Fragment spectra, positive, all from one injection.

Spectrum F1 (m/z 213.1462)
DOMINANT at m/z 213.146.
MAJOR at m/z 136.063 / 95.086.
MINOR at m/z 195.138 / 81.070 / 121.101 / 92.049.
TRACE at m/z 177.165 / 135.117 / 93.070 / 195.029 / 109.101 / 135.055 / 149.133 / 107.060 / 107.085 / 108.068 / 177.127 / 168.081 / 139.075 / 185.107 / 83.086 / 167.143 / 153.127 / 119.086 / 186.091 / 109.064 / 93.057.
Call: Composition C10H22NaO3+; not identified further. Another ion of the same compound would help confirm this. Elutes at 222 s.

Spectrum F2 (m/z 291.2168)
DOMINANT at m/z 157.122 [C9H17O2+] / 115.075 [C6H11O2+].
MAJOR at m/z 99.080 [C6H11O+] / 81.070 [C6H9+] / 228.186 / 117.091 [C6H13O2+] / 97.065 [C6H9O+].
MINOR at m/z 226.962 / 255.156 / 98.984 / 227.183 / 162.974 / 101.096 [C6H13O+] / 245.190 / 125.000 / 273.185 / 226.181 / 175.133 [C9H19O3+].
TRACE at m/z 245.155 / 79.055 / 105.070.
Call: Ion C15H31O5+, likely [M+H]+ of C15H30O5; structure open. (p = 0.81). Elutes at 222 s.

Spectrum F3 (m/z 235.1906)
DOMINANT at m/z 89.060 [C4H9O2+] / 85.101 [C6H13+].
MAJOR at m/z 151.097 [C6H15O4+] / 133.086 [C6H13O3+].
MINOR at m/z 107.070 [C4H11O3+].
TRACE at m/z 129.127.
Call: [M+H]+ of C12H26O4; best candidate, uncertain: 2-[2-(2-hexoxyethoxy)ethoxy]ethanol, CCCCCCOCCOCCOCCO. Class: Organooxygen compounds. (p = 0.55). Elutes at 229 s.
Ranked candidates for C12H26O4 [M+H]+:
  55% 2-[2-(2-hexoxyethoxy)ethoxy]ethanol, CCCCCCOCCOCCOCCO
  11% 2-[2-[2-(4-methylpentoxy)ethoxy]ethoxy]ethanol, CC(C)CCCOCCOCCOCCO
  3% CCC(C)CCOCCOCCOCCO (in silico)
  31% not listed

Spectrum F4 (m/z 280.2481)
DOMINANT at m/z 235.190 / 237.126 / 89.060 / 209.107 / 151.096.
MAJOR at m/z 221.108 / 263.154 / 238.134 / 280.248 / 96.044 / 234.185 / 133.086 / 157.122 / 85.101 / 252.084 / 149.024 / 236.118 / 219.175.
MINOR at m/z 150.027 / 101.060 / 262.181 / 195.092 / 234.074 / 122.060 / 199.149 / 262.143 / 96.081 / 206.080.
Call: Best ion formula, uncertain: C14H34NO4+. A better scan would help confirm this. Elutes at 229 s.

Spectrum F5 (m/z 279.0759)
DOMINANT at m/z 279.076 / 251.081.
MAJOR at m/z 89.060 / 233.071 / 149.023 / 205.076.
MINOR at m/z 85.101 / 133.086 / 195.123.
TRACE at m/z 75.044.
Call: Precursor loses CO to 251.081, CH2O2 to 233.071, C2H2O3 to 205.076. Small ions: 89.060 C4H9O2+, 85.101 C6H13+. Possible markers: 89.060 (polyethylene glycol unit). Formula candidates: C8H15N4O5S+ 0.16; C12H17NaO4P+ 0.08. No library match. Elutes at 232 s.

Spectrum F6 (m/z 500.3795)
DOMINANT at m/z 117.091 [C6H13O2+].
MAJOR at m/z 175.133 [C9H19O3+] / 233.175 [C12H25O4+].
MINOR at m/z 115.075 [C6H11O2+] / 483.353 [C24H51O9+] / 447.347 / 291.216 / 99.080 [C6H11O+].
TRACE at m/z 101.096.
Call: Likely PPG (8), CC(O)COC(C)COC(C)COC(C)COC(C)COC(C)COC(C)COC(C)CO (C24H50O9, [M+NH4]+). Class: Organooxygen compounds. (p = 0.77). Elutes at 233 s.
Ranked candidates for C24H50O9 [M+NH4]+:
  77% PPG (8), CC(O)COC(C)COC(C)COC(C)COC(C)COC(C)COC(C)COC(C)CO
  5% OCCCOCCCOCCCOCCCOCCCOCCCOCCCOCCCO
  4% CC(O)COC(C)COC(C)COC(C)COCC(C)OCC(C)OCC(C)OCC(C)O
  14% not listed

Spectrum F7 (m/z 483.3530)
DOMINANT at m/z 117.091 [C6H13O2+].
MAJOR at m/z 175.133 [C9H19O3+] / 115.075 [C6H11O2+].
MINOR at m/z 447.348 / 233.175 [C12H25O4+] / 99.080 [C6H11O+].
Call: [M+H]+ of C24H50O9; best candidate, uncertain: PPG (8), CC(O)COC(C)COC(C)COC(C)COC(C)COC(C)COC(C)COC(C)CO. Class: Organooxygen compounds. (p = 0.62). Elutes at 234 s.
Ranked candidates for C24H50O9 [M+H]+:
  62% PPG (8), CC(O)COC(C)COC(C)COC(C)COC(C)COC(C)COC(C)COC(C)CO
  6% CC(O)COC(C)COC(C)COC(C)COCC(C)OCC(C)OCC(C)OCC(C)O
  6% OCCCOCCCOCCCOCCCOCCCOCCCOCCCOCCCO
  26% not listed

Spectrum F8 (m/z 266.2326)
DOMINANT at m/z 117.091 [C6H13O2+] / 249.206 [C13H29O4+] / 173.154 [C10H21O2+].
MAJOR at m/z 115.112 [C7H15O+] / 101.096 [C6H13O+] / 175.133.
MINOR at m/z 99.081 [C6H11O+] / 87.044 [C4H7O2+] / 115.075 [C6H11O2+] / 210.113.
TRACE at m/z 248.185.
Call: [M+NH4]+ of C13H28O4; best candidate, uncertain: Tri(propylene glycol) butyl ether, CCCCOCC(C)OCC(C)OCC(C)O. Class: Organooxygen compounds. (p = 0.68). Elutes at 236 s.
Ranked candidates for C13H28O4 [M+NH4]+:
  68% Tri(propylene glycol) butyl ether, CCCCOCC(C)OCC(C)OCC(C)O
  8% 3-[3-(3-butoxypropoxy)propoxy]propan-1-ol, CCCCOCCCOCCCOCCCO
  24% not listed

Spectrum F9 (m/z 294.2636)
DOMINANT at m/z 219.175 / 249.206 [C13H29O4+] / 117.091 [C6H13O2+].
MAJOR at m/z 115.112 [C7H15O+] / 173.154.
MINOR at m/z 276.196 / 101.096 [C6H13O+] / 263.163 / 144.044.
TRACE at m/z 175.133 / 121.101 / 107.085 / 95.085 / 195.077 / 245.153.
Call: Ion C15H36NO4+, likely [M+NH4]+ of C15H32O4; structure open. A better scan would help confirm this. (p = 0.83). Elutes at 237 s.

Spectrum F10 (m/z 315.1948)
DOMINANT at m/z 297.185 [C20H25O2+] / 269.190 [C19H25O+].
MAJOR at m/z 149.060 [C9H9O2+] / 251.179 [C19H23+] / 211.148 [C16H19+] / 220.179.
MINOR at m/z 195.117 [C15H15+] / 95.086 [C7H11+] / 157.102 [C12H13+] / 171.117 [C13H15+] / 209.132 [C16H17+] / 297.215 / 131.086 [C10H11+] / 219.175 [C15H23O+] / 175.113 [C12H15O+] / 96.045 / 145.101 [C11H13+] / 105.034 [C7H5O+].
Call: Best ion formula, uncertain: C20H27O3+. A better scan would help confirm this. (p = 0.72). Elutes at 238 s.

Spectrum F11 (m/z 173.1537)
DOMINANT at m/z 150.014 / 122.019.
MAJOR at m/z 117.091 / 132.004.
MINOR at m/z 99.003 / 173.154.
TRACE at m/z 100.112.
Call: Ion C10H21O2+, likely [M+H]+ of C10H20O2; structure open. Much of the strong signal is not assigned to this ion. Elutes at 240 s.

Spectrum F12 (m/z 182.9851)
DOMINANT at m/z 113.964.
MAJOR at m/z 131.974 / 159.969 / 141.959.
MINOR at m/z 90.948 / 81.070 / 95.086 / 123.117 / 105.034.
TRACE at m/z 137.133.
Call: Reads as inorganic or metal-containing ion. (p = 0.80). Elutes at 240 s.

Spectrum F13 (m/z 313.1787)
DOMINANT at m/z 313.179 [C20H25O3+ (precursor)] / 159.081 [C11H11O+].
MAJOR at m/z 185.096 [C13H13O+].
MINOR at m/z 267.174 [C19H23O+] / 157.101 [C12H13+].
TRACE at m/z 252.151 / 145.065 [C10H9O+] / 211.112 [C15H15O+] / 197.096.
Call: Ion C20H25O3+, likely [M+H]+ of C20H24O3; structure open. Class: Prenol lipids. (p = 0.82). Elutes at 241 s.
Ranked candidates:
  9% C=C(C)c1ccc2c(c1)C(=O)CC1C(C)(C(=O)O)CCCC21C as [M+H]+ (in silico)
  8% 15-Hydroxy-7-oxodehydroabietic acid, CC(C)(O)c1ccc2c(c1)C(=O)CC1C(C)(C(=O)O)CCCC21C as [M+H-H2O]+
  83% not listed

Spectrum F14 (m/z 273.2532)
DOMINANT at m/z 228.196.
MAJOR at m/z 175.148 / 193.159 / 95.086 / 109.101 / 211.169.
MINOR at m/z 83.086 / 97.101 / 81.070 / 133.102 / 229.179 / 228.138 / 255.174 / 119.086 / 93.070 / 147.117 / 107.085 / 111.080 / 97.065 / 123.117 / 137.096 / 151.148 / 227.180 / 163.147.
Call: Precursor loses C2H7N to 228.196. Small ions: 97.101 C7H13+, 83.086 C6H11+. No formula scored well. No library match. Elutes at 244 s.

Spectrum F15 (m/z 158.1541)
DOMINANT at m/z 158.154 [C9H20NO+ (precursor)].
MAJOR at m/z 102.091 [C5H12NO+].
MINOR at m/z 125.002 / 97.008 / 106.992.
TRACE at m/z 116.107.
Call: Ion C9H20NO+, likely [M+H]+ of C9H19NO; structure open. (p = 0.83). Elutes at 245 s.

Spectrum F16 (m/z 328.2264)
DOMINANT at m/z 219.175 [C15H23O+].
MAJOR at m/z 110.060 [C6H8NO+].
MINOR at m/z 98.984.
Call: Best ion formula, uncertain: C21H30NO2+. (p = 0.77). Elutes at 249 s.
Ranked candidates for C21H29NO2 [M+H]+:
  8% Norelgestromin, C#CC1(O)CCC2C3CCC4=CC(=NO)CCC4C3CCC21CC
  5% 2,6-ditert-butyl-4-[(4-hydroxyanilino)methyl]phenol, CC(C)(C)c1cc(CNc2ccc(O)cc2)cc(C(C)(C)C)c1O
  87% not listed

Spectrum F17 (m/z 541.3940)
DOMINANT at m/z 117.091 [C6H13O2+].
MAJOR at m/z 175.133 [C9H19O3+].
MINOR at m/z 447.346 / 115.075 [C6H11O2+] / 233.175 [C12H25O4+].
TRACE at m/z 200.071 / 99.081 / 229.154.
Call: [M+H]+ of C27H56O10; best candidate, uncertain: PPG (9), CC(O)COC(C)COC(C)COC(C)COC(C)COC(C)COC(C)COC(C)COC(C)CO. Class: Organooxygen compounds. (p = 0.66). Elutes at 251 s.
Ranked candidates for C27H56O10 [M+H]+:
  66% PPG (9), CC(O)COC(C)COC(C)COC(C)COC(C)COC(C)COC(C)COC(C)COC(C)CO
  34% not listed

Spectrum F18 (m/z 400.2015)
DOMINANT at m/z 400.202 [C25H26N3O2+ (precursor)].
MAJOR at m/z 266.211 / 357.148 [C22H19N3O2+•] / 209.108 [C14H13N2+].
MINOR at m/z 358.155 [C22H20N3O2+] / 221.107 [C15H13N2+] / 263.154 [C18H19N2+].
TRACE at m/z 267.218 / 356.142 [C22H18N3O2+] / 163.075 [C10H11O2+] / 359.182 / 174.055 [C10H8NO2+] / 81.070 [C6H9+] / 267.000 / 120.081 [C8H10N+].
Call: Best ion formula, uncertain: C25H26N3O2+. (p = 0.87). Elutes at 251 s.

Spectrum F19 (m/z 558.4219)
DOMINANT at m/z 117.091 [C6H13O2+].
MAJOR at m/z 175.133 [C9H19O3+] / 233.175 [C12H25O4+].
MINOR at m/z 115.075 [C6H11O2+] / 447.347 / 291.217 [C15H31O5+] / 541.395 [C27H57O10+] / 99.080 [C6H11O+].
TRACE at m/z 101.096.
Call: [M+NH4]+ of C27H56O10; best candidate, uncertain: PPG (9), CC(O)COC(C)COC(C)COC(C)COC(C)COC(C)COC(C)COC(C)COC(C)CO. Class: Organooxygen compounds. (p = 0.67). Elutes at 252 s.
Ranked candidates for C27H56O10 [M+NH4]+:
  67% PPG (9), CC(O)COC(C)COC(C)COC(C)COC(C)COC(C)COC(C)COC(C)COC(C)CO
  33% not listed

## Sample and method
Organism: Amycolatopsis
Mass spectrometer: Q-Exactive
Study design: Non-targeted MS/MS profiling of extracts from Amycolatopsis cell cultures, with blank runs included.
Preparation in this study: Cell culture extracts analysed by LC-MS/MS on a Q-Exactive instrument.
Material: cell culture extract
Method: Q-Exactive LC-MS/MS
Dataset: Amycolatopsis Extracts
Keywords: Amycolatopsis, LC-MS/MS, extracts
